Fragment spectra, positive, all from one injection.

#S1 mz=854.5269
(67.0551 100.0) [C5H7+];(69.0707 28.5) [C5H9+];(79.0550 60.7) [C6H7+];(81.0706 77.6) [C6H9+];(91.0549 67.7) [C7H7+];(93.0705 51.7) [C7H9+];(95.0862 33.9) [C7H11+];(105.0704 50.1) [C8H9+];(107.0860 36.9) [C8H11+];(109.1016 55.3) [C8H13+];(117.0702 33.7) [C9H9+];(119.0859 39.9) [C9H11+];(129.0703 21.4) [C10H9+];(131.0857 61.3) [C10H11+];(133.1014 20.6) [C10H13+];(143.0857 60.4) [C11H11+];(145.1014 63.2) [C11H13+];(229.1436 31.8) [C12H21O4+];(269.1746 21.9) [C15H25O4+];(273.1851 49.9) [C18H25O2+];(347.2217 30.4) [C21H31O4+];(541.3525 30.1) [C33H49O6+]
Annotation?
Likely formula C45H72O14 ([M+NH4]+, ion C45H76NO14+). Collision energy 27.5.

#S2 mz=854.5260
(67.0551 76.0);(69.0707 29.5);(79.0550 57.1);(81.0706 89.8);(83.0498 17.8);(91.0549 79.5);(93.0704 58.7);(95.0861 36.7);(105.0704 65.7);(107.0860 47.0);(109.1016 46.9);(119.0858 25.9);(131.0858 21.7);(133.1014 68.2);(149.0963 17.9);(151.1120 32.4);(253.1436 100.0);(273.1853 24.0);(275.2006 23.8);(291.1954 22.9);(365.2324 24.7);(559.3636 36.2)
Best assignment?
By mass alone: 151.1120 C10H15O+, 149.0963 C10H13O+, 133.1014 C10H13+, 131.0858 C10H11+, 119.0858 C9H11+, 109.1016 C8H13+, 107.0860 C8H11+, 105.0704 C8H9+, 95.0861 C7H11+, 93.0704 C7H9+, 91.0549 C7H7+, 83.0498 C5H7O+. Often a marker: 91.0549 (benzyl or tropylium); isomers are possible. No confident formula. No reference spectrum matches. Collision energy 27.5.

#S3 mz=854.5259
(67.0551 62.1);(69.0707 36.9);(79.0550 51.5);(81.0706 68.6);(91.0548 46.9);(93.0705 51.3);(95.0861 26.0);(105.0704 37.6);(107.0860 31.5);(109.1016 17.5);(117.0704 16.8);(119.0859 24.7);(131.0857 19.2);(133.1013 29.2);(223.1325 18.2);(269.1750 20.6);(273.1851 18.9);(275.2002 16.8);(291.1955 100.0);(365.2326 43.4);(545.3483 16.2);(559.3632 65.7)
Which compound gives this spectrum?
By mass alone: 133.1013 C10H13+, 131.0857 C10H11+, 119.0859 C9H11+, 117.0704 C9H9+, 109.1016 C8H13+, 107.0860 C8H11+, 105.0704 C8H9+, 95.0861 C7H11+, 93.0705 C7H9+, 91.0548 C7H7+. Often a marker: 91.0548 (benzyl or tropylium); isomers are possible. No confident formula. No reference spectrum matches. Collision energy 27.5.

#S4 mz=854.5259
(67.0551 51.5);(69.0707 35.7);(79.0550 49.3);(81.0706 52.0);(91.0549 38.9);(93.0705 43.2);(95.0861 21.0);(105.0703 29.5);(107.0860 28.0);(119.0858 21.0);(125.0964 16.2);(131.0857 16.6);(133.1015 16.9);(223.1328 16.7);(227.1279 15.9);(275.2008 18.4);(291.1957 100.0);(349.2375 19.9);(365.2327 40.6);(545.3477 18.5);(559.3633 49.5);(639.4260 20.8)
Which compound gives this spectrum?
By mass alone: 133.1015 C10H13+, 131.0857 C10H11+, 125.0964 C8H13O+, 119.0858 C9H11+, 107.0860 C8H11+, 105.0703 C8H9+, 95.0861 C7H11+, 93.0705 C7H9+, 91.0549 C7H7+. Often a marker: 91.0549 (benzyl or tropylium); isomers are possible. No confident formula. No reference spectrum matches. Collision energy 27.5.

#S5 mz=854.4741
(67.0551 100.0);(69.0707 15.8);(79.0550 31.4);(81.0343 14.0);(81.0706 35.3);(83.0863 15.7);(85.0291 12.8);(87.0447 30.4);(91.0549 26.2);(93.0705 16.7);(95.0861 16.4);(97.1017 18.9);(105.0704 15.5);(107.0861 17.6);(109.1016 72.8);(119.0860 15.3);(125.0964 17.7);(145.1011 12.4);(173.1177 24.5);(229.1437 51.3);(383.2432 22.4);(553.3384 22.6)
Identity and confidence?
By mass alone: 173.1177 C9H17O3+, 145.1011 C11H13+, 125.0964 C8H13O+, 119.0860 C9H11+, 109.1016 C8H13+, 107.0861 C8H11+, 105.0704 C8H9+, 97.1017 C7H13+, 95.0861 C7H11+, 93.0705 C7H9+, 91.0549 C7H7+, 87.0447 C4H7O2+. Often a marker: 91.0549 (benzyl or tropylium); isomers are possible. No confident formula. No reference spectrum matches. Collision energy 27.5.

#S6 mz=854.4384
(67.0551 28.8) [C5H7+];(79.0549 34.8) [C6H7+];(81.0342 100.0) [C5H5O+];(81.0706 37.7) [C6H9+];(83.0498 21.0) [C5H7O+];(83.0862 36.8) [C6H11+];(85.0291 44.6) [C4H5O2+];(91.0548 44.4) [C7H7+];(93.0704 23.0) [C7H9+];(95.0497 38.4) [C6H7O+];(105.0703 35.1) [C8H9+];(119.0858 30.5) [C9H11+];(147.1169 24.2) [C11H15+];(157.1013 24.9) [C12H13+];(175.1119 24.2) [C12H15O+];(193.1225 67.5) [C12H17O2+];(211.1329 91.1) [C12H19O3+];(267.1592 47.5) [C15H23O4+];(285.1696 85.3) [C15H25O5+];(459.2744 33.0) [C27H39O6+];(477.2850 37.1) [C27H41O7+];(495.2954 91.7) [C27H43O8+]
Identity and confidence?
Ion formula probably C39H68NO19+. Collision energy 27.5.

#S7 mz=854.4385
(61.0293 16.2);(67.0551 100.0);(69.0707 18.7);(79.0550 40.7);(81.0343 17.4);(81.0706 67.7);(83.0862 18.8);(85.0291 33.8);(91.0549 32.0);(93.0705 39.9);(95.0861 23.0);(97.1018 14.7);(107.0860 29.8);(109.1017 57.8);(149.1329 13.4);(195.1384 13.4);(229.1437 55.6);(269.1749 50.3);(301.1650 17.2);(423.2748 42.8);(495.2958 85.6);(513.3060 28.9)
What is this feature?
By mass alone: 149.1329 C11H17+, 109.1017 C8H13+, 107.0860 C8H11+, 97.1018 C7H13+, 95.0861 C7H11+, 93.0705 C7H9+, 91.0549 C7H7+. Often a marker: 91.0549 (benzyl or tropylium); isomers are possible. No confident formula. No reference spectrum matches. Collision energy 27.5.

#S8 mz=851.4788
(67.0551 100.0) [C5H7+];(69.0343 36.0) [C4H5O+];(79.0550 75.7) [C6H7+];(81.0343 96.7) [C5H5O+];(81.0706 79.8) [C6H9+];(85.0292 29.6) [C4H5O2+];(91.0549 82.6) [C7H7+];(93.0705 68.5) [C7H9+];(95.0498 35.9) [C6H7O+];(95.0861 43.4) [C7H11+];(97.0290 35.9) [C5H5O2+];(105.0704 51.3) [C8H9+];(107.0861 33.6) [C8H11+];(109.1017 40.3) [C8H13+];(119.0859 44.2) [C9H11+];(127.0392 31.4) [C6H7O3+];(131.0858 44.5) [C10H11+];(143.0858 32.3) [C11H11+];(145.1014 44.4) [C11H13+];(193.1224 34.8) [C12H17O2+];(211.1328 46.8) [C12H19O3+];(335.2585 28.0) [C21H35O3+]
What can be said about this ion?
Ion formula probably C45H71O15+. Collision energy 27.5.

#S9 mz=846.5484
(60.0816 5.8) [C3H10N+];(71.0738 3.4);(86.0971 28.3) [C5H12N+];(98.9847 4.0) [H4O4P+];(104.1075 3.8);(125.0001 19.1) [C2H6O4P+];(184.0734 100.0) [C5H15NO4P+]
Which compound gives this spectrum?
A weak lead: PC 36:4;O4, C44H80NO12P, [M+H]+. Collision energy 27.5.

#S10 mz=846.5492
(60.0817 6.3) [C3H10N+];(71.0738 4.2);(86.0971 33.4) [C5H12N+];(98.9847 4.0) [H4O4P+];(104.1075 4.3) [C5H14NO+];(125.0001 22.1) [C2H6O4P+];(184.0735 100.0) [C5H15NO4P+];(846.5492 2.7) [C44H81NO12P+ (precursor)]
What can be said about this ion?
A weak lead: PC 36:4;O4, C44H80NO12P, [M+H]+. Collision energy 27.5.

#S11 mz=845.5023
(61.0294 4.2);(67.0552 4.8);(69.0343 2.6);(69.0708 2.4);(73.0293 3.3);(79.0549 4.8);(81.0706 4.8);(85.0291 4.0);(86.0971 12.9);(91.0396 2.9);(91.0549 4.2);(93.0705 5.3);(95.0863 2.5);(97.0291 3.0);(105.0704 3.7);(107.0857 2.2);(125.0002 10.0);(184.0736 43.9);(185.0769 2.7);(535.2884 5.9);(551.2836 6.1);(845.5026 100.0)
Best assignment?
By mass alone: 107.0857 C8H11+, 105.0704 C8H9+, 97.0291 C5H5O2+, 93.0705 C7H9+, 91.0549 C7H7+, 91.0396 C3H7O3+. No confident formula. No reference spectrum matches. Collision energy 27.5.

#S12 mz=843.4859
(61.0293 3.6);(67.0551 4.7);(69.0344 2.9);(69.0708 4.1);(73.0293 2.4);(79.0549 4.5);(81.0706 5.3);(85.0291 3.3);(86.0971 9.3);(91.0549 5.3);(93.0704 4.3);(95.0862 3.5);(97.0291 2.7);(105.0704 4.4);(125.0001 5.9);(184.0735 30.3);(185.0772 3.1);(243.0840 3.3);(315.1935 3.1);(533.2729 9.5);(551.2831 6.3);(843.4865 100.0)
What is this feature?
By mass alone: 105.0704 C8H9+, 95.0862 C7H11+, 93.0704 C7H9+, 86.0971 C5H12N+, 85.0291 C4H5O2+. No confident formula. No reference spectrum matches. Collision energy 27.5.

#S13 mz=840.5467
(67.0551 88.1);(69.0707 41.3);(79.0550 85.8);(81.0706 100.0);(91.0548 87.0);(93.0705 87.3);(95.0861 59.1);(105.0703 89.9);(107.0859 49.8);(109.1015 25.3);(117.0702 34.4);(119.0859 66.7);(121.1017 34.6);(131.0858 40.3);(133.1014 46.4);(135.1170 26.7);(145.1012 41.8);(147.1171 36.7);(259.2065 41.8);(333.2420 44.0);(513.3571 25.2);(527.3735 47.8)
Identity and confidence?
By mass alone: 147.1171 C11H15+, 145.1012 C11H13+, 135.1170 C10H15+, 133.1014 C10H13+, 131.0858 C10H11+, 121.1017 C9H13+, 119.0859 C9H11+, 117.0702 C9H9+, 109.1015 C8H13+, 107.0859 C8H11+, 105.0703 C8H9+, 95.0861 C7H11+, 93.0705 C7H9+, 91.0548 C7H7+. Often a marker: 91.0548 (benzyl or tropylium); isomers are possible. No confident formula. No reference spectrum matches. Collision energy 27.5.

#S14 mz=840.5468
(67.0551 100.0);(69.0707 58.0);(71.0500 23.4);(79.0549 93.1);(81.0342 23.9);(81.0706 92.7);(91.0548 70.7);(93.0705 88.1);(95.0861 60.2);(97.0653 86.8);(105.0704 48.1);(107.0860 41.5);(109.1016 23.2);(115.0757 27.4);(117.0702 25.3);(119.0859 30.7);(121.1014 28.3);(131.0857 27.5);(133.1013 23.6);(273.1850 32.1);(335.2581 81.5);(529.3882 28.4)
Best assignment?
By mass alone: 133.1013 C10H13+, 131.0857 C10H11+, 121.1014 C9H13+, 119.0859 C9H11+, 117.0702 C9H9+, 115.0757 C6H11O2+, 109.1016 C8H13+, 107.0860 C8H11+, 105.0704 C8H9+, 97.0653 C6H9O+, 95.0861 C7H11+, 93.0705 C7H9+, 91.0548 C7H7+. Often a marker: 91.0548 (benzyl or tropylium); isomers are possible. No confident formula. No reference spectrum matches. Collision energy 27.5.

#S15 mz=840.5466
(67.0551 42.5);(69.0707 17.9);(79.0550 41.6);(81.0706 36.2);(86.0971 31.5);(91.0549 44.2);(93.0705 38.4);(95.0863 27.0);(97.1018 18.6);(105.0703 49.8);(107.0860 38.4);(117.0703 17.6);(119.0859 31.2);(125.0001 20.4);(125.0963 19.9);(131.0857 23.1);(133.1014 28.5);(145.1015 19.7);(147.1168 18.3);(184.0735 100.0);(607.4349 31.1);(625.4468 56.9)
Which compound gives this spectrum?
By mass alone: 147.1168 C11H15+, 145.1015 C11H13+, 133.1014 C10H13+, 131.0857 C10H11+, 125.0963 C8H13O+, 119.0859 C9H11+, 117.0703 C9H9+, 107.0860 C8H11+, 105.0703 C8H9+, 97.1018 C7H13+, 93.0705 C7H9+, 91.0549 C7H7+. Often a marker: 91.0549 (benzyl or tropylium); isomers are possible. No confident formula. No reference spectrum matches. Collision energy 27.5.

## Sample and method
Organism listed for the study: Toxicodendron succedaneum
Mass spectrometer: Q Exactive
Title: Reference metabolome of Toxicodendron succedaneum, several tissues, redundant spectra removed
